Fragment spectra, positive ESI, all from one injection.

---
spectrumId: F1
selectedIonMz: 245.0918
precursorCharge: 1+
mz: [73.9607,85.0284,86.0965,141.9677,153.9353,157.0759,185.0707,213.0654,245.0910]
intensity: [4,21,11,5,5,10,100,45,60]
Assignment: Precursor loses CH4O to 213.0654, C2H4O2 to 185.0707. Likely formula C13H12N2O3 ([M+H]+, ion C13H13N2O3+). tR 2.0 min.

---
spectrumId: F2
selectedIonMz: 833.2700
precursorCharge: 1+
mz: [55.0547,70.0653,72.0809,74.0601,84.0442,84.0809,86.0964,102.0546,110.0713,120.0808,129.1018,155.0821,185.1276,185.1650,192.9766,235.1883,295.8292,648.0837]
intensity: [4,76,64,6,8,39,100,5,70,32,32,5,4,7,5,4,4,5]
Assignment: Fragments with one fitting formula: 110.0713 C5H8N3+, 86.0964 C5H12N+, 70.0653 C4H8N+. Possible markers: 110.0713 (histidine immonium), 86.0964 (leucine or isoleucine immonium), 70.0653 (proline immonium). No confident formula. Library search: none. tR 3.6 min.

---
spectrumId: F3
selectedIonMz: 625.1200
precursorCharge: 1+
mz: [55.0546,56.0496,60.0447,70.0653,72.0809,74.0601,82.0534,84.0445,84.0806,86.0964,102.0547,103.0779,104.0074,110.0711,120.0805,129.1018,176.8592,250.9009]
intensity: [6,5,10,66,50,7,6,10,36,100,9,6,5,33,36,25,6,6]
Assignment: Fragments with one fitting formula: 86.0964 C5H12N+, 72.0809 C4H10N+, 70.0653 C4H8N+. Possible markers: 86.0964 (leucine or isoleucine immonium), 70.0653 (proline immonium). No confident formula. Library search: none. tR 3.7 min.

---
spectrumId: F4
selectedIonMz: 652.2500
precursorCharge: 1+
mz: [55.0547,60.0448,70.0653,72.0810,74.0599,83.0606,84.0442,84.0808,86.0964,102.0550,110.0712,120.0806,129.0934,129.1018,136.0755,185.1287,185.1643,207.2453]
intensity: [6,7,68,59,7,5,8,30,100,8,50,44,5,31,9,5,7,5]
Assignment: Fragments with one fitting formula: 86.0964 C5H12N+, 72.0810 C4H10N+, 70.0653 C4H8N+. Possible markers: 86.0964 (leucine or isoleucine immonium), 70.0653 (proline immonium). No confident formula. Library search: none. tR 3.7 min.

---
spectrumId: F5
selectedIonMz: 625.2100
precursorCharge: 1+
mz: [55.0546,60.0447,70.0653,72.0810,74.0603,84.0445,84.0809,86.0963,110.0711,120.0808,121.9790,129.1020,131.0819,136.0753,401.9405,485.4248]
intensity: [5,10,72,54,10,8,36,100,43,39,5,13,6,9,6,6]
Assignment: Fragments with one fitting formula: 86.0963 C5H12N+, 72.0810 C4H10N+, 70.0653 C4H8N+. Possible markers: 86.0963 (leucine or isoleucine immonium), 70.0653 (proline immonium). Ranked ion formulas (unconfirmed): C23H38N4O14P+ 0.13. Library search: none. tR 3.8 min.

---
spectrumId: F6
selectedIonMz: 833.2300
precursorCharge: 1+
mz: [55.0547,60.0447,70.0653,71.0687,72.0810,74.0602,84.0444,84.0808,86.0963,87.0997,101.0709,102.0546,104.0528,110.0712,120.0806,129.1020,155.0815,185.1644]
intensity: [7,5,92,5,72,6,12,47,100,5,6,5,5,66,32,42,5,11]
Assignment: Fragments with one fitting formula: 86.0963 C5H12N+, 72.0810 C4H10N+, 70.0653 C4H8N+. Possible markers: 86.0963 (leucine or isoleucine immonium), 70.0653 (proline immonium). No confident formula. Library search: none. tR 3.9 min.

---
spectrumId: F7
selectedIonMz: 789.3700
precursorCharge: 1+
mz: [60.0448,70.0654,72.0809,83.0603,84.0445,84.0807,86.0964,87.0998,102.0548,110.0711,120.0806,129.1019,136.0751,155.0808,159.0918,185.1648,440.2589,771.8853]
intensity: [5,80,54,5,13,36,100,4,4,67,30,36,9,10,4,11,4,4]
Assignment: Fragments with one fitting formula: 110.0711 C5H8N3+, 86.0964 C5H12N+, 70.0654 C4H8N+. Possible markers: 110.0711 (histidine immonium), 86.0964 (leucine or isoleucine immonium), 70.0654 (proline immonium). No confident formula. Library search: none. tR 4.0 min.

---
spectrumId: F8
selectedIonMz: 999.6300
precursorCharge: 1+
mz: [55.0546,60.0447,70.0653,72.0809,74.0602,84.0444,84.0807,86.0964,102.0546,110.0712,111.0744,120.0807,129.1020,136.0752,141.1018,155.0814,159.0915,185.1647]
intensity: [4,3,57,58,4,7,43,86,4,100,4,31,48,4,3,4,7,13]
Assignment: Fragments with one fitting formula: 110.0712 C5H8N3+, 86.0964 C5H12N+, 72.0809 C4H10N+. Possible markers: 110.0712 (histidine immonium), 86.0964 (leucine or isoleucine immonium). No confident formula. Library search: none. tR 4.7 min.

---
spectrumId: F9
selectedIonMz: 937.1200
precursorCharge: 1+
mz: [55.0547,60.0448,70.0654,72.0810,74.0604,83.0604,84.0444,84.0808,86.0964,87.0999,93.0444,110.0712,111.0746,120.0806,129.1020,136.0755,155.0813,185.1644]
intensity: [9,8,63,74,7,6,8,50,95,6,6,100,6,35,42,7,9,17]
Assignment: Fragments with one fitting formula: 110.0712 C5H8N3+, 86.0964 C5H12N+, 72.0810 C4H10N+. Possible markers: 110.0712 (histidine immonium), 86.0964 (leucine or isoleucine immonium). No confident formula. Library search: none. tR 4.8 min.

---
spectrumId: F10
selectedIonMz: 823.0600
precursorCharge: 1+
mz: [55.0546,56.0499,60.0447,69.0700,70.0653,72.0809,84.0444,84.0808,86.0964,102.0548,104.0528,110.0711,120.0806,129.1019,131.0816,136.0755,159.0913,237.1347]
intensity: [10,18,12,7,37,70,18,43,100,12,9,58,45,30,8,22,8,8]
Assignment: Fragments with one fitting formula: 110.0711 C5H8N3+, 86.0964 C5H12N+, 72.0809 C4H10N+. Possible markers: 110.0711 (histidine immonium), 86.0964 (leucine or isoleucine immonium). No confident formula. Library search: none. tR 5.3 min.

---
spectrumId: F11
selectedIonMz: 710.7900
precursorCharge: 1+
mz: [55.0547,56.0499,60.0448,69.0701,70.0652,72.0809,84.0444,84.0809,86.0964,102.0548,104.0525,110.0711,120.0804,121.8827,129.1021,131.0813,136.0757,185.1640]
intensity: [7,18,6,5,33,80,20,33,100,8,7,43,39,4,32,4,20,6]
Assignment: Fragments with one fitting formula: 110.0711 C5H8N3+, 86.0964 C5H12N+, 72.0809 C4H10N+. Possible markers: 110.0711 (histidine immonium), 86.0964 (leucine or isoleucine immonium). No confident formula. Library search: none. tR 5.4 min.

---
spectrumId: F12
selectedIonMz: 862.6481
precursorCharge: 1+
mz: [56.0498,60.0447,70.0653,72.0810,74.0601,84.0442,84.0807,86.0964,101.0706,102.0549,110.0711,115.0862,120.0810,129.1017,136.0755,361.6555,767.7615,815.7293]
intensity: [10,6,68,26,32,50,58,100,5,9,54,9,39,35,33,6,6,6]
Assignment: Fragments with one fitting formula: 86.0964 C5H12N+, 84.0807 C5H10N+, 70.0653 C4H8N+. Possible markers: 86.0964 (leucine or isoleucine immonium), 84.0807 (lysine or pipecolate immonium), 70.0653 (proline immonium). No confident formula. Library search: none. tR 5.7 min.

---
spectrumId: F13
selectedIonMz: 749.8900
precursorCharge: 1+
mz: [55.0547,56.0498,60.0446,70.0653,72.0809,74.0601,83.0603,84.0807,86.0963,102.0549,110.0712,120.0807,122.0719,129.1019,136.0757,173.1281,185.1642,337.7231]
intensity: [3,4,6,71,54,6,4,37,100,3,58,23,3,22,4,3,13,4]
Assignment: Fragments with one fitting formula: 110.0712 C5H8N3+, 86.0963 C5H12N+, 70.0653 C4H8N+. Possible markers: 110.0712 (histidine immonium), 86.0963 (leucine or isoleucine immonium), 70.0653 (proline immonium). No confident formula. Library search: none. tR 5.8 min.

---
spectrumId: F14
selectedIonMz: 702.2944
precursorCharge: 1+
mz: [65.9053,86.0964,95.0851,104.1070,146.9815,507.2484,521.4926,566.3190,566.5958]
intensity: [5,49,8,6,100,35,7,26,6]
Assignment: Fragments with one fitting formula: 104.1070 C5H14NO+, 95.0851 C7H11+, 86.0964 C5H12N+. Possible markers: 86.0964 (leucine or isoleucine immonium). No confident formula. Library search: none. tR 6.0 min.

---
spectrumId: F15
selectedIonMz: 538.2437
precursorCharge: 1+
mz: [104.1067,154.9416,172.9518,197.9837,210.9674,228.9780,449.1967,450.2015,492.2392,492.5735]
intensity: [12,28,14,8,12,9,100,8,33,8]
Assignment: Precursor loses CH2O2 to 492.2392. Fragments with one fitting formula: 104.1067 C5H14NO+. No confident formula. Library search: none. tR 6.2 min.

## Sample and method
Source: Mus musculus
MS platform: Q Exactive
Study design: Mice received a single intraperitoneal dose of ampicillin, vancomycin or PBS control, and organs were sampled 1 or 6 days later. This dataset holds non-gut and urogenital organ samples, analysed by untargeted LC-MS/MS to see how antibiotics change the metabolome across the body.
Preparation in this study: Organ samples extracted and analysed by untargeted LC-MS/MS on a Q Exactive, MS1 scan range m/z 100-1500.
Material: blood
Sex: female
Title: ABX 3D Mouse Plates 22-28
